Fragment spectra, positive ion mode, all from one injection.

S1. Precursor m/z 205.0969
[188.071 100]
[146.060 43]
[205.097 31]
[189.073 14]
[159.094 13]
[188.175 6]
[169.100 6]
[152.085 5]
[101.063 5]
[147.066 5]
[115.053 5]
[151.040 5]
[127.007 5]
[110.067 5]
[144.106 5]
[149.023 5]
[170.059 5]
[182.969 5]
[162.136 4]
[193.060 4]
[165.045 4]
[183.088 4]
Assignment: Likely 2-(1H-indol-3-ylmethylamino)acetic acid, O=C(O)CNCc1c[nH]c2ccccc12 (C11H12N2O2, [M+H]+). A better scan would help confirm this. Estimated probability 0.75. Retention time: 1.2 min.
Structure candidates for C11H12N2O2 [M+H]+, most likely first: 0.75 2-(1H-indol-3-ylmethylamino)acetic acid, O=C(O)CNCc1c[nH]c2ccccc12; 0.11 Tryptophan, NC(Cc1c[nH]c2ccccc12)C(=O)O; 0.14 other
Annotated peaks: m/z 115.053 C9H7+ loss of C2H6N2O2; m/z 146.060 C9H8NO+ loss of C2H5NO; m/z 170.059 C11H8NO+ loss of H2O + NH3; m/z 188.071 C11H10NO2+ loss of NH3; m/z 205.097 precursor

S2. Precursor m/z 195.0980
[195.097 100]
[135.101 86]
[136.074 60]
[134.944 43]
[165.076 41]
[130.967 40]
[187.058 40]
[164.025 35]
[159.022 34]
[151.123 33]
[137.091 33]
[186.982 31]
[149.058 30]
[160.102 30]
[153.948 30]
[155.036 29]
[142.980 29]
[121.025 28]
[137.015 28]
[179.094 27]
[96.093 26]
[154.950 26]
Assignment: Formula: undetermined. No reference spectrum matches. Retention time: 1.2 min.

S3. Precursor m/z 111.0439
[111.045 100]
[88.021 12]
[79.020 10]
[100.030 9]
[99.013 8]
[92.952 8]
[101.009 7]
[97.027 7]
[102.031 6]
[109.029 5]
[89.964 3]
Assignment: Tentative composition C6H7O2+. A better scan would help confirm this. Retention time: 1.1 min.

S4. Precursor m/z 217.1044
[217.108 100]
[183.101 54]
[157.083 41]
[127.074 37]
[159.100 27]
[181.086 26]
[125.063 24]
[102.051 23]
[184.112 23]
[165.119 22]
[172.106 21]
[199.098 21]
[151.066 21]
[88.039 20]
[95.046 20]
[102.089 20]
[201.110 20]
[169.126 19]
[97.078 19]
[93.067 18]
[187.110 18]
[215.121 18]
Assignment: Losses from the precursor: C2H4O2 to 157.083. Formula: undetermined. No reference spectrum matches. Retention time: 1.2 min.

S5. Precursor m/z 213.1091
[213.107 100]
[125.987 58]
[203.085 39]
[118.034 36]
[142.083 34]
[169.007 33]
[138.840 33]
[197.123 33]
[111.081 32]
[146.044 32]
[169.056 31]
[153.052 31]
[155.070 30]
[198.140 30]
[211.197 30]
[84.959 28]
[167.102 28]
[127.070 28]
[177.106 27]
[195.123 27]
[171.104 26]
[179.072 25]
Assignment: Losses from the precursor: CH2O2 to 167.102. Formula: undetermined. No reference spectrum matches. Retention time: 1.1 min.

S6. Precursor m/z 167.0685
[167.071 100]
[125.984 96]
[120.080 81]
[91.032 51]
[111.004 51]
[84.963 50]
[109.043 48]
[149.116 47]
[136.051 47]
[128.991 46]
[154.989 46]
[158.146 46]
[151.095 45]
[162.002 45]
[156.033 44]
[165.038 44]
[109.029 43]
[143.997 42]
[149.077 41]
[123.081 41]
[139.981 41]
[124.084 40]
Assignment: Formula: undetermined. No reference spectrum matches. Retention time: 1.2 min.

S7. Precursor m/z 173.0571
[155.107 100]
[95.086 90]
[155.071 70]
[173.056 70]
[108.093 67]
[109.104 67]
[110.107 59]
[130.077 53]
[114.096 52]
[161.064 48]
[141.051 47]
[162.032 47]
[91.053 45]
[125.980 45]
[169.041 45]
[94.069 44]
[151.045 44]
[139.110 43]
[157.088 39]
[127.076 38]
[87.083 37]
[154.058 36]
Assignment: Formula: undetermined. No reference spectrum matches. Retention time: 1.1 min.

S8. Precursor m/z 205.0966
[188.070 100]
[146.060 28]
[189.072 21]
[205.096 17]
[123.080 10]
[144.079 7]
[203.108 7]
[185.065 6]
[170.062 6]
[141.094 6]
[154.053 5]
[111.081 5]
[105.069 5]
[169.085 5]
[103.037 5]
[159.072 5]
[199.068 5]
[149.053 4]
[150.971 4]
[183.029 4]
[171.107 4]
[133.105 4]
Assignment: Likely 2-(1H-indol-3-ylmethylamino)acetic acid, O=C(O)CNCc1c[nH]c2ccccc12 (C11H12N2O2, [M+H]+). Estimated probability 0.80. Retention time: 1.2 min.
Structure candidates for C11H12N2O2 [M+H]+, most likely first: 0.80 2-(1H-indol-3-ylmethylamino)acetic acid, O=C(O)CNCc1c[nH]c2ccccc12; 0.12 Tryptophan, NC(Cc1c[nH]c2ccccc12)C(=O)O; 0.08 other
Annotated peaks: m/z 105.069 C8H9+ loss of C3H4N2O2; m/z 111.081 C7H11O+ loss of C4H2N2O; m/z 123.080 C8H11O+ loss of C3H2N2O; m/z 146.060 C9H8NO+ loss of C2H5NO; m/z 188.070 C11H10NO2+ loss of NH3; m/z 205.096 precursor

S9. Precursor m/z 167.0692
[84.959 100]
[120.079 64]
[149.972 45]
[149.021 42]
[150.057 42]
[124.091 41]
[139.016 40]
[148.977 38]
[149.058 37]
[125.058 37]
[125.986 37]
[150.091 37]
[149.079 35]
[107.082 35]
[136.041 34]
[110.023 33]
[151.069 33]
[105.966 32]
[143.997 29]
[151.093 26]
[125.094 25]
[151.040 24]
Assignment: Losses from the precursor: H2O to 149.058, C2H2O to 125.058. Low-mass fragments fit 110.023 C5H4NO2+. Formula: undetermined. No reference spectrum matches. Retention time: 1.2 min.

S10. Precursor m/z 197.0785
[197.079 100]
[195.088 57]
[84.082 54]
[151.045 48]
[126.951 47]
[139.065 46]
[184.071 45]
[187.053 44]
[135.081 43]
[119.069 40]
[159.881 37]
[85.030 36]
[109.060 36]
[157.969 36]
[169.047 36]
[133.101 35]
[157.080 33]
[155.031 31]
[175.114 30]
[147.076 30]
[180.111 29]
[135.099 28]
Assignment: Losses from the precursor: C2H4 to 169.047, C3H6 to 155.031. Low-mass fragments fit 147.076 C5H11N2O3+. Formula: undetermined. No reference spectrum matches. Retention time: 1.2 min.

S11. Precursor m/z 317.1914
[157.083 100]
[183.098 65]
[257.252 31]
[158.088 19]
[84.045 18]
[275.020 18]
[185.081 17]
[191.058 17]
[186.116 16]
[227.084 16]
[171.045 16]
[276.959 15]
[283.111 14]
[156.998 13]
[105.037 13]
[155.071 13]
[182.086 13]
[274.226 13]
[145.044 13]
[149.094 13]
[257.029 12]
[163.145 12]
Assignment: Low-mass fragments fit 155.071 C8H11O3+, 84.045 C4H6NO+. Formula: undetermined. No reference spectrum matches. Retention time: 1.3 min.

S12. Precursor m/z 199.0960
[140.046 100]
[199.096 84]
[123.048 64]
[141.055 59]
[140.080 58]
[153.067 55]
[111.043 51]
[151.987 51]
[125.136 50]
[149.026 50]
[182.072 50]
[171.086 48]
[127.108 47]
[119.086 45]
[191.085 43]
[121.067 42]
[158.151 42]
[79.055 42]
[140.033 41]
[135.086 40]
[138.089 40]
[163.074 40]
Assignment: Tentative composition C10H15O4+. Some main peaks are unassigned, so the spectrum may be mixed. Retention time: 1.2 min.

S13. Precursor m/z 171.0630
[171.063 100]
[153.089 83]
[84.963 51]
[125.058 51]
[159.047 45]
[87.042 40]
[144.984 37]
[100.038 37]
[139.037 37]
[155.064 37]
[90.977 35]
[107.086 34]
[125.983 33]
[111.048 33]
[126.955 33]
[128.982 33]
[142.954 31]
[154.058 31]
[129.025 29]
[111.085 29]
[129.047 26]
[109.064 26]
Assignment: Tentative composition C6H12NaO4+. This spectrum alone may not be enough to confirm it. Some main peaks are unassigned, so the spectrum may be mixed. Retention time: 1.2 min.

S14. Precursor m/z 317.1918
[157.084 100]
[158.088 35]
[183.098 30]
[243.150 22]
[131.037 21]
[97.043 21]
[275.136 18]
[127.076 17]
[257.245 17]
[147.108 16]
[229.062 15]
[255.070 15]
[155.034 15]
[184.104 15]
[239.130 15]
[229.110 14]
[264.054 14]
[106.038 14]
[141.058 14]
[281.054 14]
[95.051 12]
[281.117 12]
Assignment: Low-mass fragments fit 127.076 C7H11O2+. Formula: undetermined. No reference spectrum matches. Retention time: 1.2 min.

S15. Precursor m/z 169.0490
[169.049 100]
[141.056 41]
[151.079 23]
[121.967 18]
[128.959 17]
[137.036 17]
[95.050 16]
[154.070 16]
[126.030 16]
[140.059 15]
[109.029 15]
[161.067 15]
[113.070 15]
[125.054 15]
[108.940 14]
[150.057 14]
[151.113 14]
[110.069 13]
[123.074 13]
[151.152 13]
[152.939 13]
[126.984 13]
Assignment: Tentative composition C8H9O4+. Some main peaks are unassigned, so the spectrum may be mixed. Retention time: 1.1 min.

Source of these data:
Source: Homo sapiens
Instrument: maXis
Sample metadata: material: skin of right hand
Study: Amazon urbanization skin and environmental samples
